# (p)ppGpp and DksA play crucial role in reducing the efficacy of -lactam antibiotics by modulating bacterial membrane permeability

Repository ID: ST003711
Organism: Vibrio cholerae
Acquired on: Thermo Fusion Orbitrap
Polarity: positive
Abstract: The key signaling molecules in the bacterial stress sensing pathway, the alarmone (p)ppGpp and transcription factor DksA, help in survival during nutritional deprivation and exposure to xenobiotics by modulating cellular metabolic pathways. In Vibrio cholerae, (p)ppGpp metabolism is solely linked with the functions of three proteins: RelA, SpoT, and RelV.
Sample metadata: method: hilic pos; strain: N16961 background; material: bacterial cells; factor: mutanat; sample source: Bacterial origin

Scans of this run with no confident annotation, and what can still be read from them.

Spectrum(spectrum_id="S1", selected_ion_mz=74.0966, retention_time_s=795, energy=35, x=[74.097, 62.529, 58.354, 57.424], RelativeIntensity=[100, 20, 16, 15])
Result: The ion is C4H12N+. This scan alone may not settle the call.

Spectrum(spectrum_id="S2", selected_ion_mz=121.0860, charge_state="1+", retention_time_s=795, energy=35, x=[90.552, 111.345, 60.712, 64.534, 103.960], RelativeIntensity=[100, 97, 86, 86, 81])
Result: Tentative composition C5H13O3+. This scan alone may not settle the call. Much of the strong signal is not assigned to this ion.

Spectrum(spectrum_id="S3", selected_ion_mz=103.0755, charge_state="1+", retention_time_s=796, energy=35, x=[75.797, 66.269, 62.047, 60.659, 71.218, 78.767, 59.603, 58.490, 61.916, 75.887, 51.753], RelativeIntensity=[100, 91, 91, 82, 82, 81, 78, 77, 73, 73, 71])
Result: The ion is C5H11O2+. Much of the strong signal is not assigned to this ion.

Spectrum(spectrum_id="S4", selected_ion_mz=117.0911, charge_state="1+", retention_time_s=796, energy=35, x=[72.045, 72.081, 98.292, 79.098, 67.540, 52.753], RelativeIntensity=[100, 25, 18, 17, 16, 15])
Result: The ion is C6H13O2+. This scan alone may not settle the call. Much of the strong signal is not assigned to this ion.

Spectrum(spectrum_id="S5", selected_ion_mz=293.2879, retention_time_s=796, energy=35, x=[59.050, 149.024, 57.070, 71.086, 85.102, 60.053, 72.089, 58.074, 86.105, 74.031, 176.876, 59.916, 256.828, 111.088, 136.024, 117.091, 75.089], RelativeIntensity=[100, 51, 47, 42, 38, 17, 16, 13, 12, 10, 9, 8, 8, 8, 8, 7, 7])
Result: Ion C16H38NO3+, likely [M+NH4]+ of C16H34O3; structure open. What was isolated is the M+1 isotope of that ion. (p = 0.89)

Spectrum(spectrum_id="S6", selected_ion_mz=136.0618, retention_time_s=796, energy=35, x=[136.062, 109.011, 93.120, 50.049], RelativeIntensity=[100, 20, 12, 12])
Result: Tentative composition C5H6N5+. The spectrum may be mixed.

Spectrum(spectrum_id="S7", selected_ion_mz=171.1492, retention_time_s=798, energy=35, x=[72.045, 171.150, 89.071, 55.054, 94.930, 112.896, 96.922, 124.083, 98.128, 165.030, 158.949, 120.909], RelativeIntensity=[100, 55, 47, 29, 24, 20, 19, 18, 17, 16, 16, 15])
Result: Ion C9H19N2O+, likely [M+H]+ of C9H18N2O; structure open. This scan alone may not settle the call. (p = 0.92).
Possible structures for C9H18N2O [M+H]+ (probability): 3-Cyclohexyl-1,1-dimethylurea, CN(C)C(=O)NC1CCCCC1 0.42 | N,N,4,4,6-pentamethyl-5,6-dihydro-1,3-oxazin-2-amine, CC1CC(C)(C)N=C(N(C)C)O1 0.03 | none of these 0.55
Assigned peaks: 55.054 = C4H7+ | 72.045 = C3H6NO+ (loss of C6H13N) | 89.071 = C3H9N2O+ (loss of C6H10) | 171.150 = precursor

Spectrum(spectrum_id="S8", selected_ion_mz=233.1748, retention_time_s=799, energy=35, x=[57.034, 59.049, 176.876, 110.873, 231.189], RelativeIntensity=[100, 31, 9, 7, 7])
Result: Tentative composition C12H25O4+. (p = 0.88).
Possible structures (probability): CC(O)COC(C)COCC(C)OCC(C)O as [M+H-H2O]+ 0.04 | Tetrapropylene glycol, CC(O)COC(C)COC(C)COC(C)CO as [M+H-H2O]+ 0.04 | CC=COCC(C)OCC(C)OCC(C)O as [M+H]+ 0.03 | none of these 0.89
Assigned peaks: 57.034 = C3H5O+ | 59.049 = C3H7O+
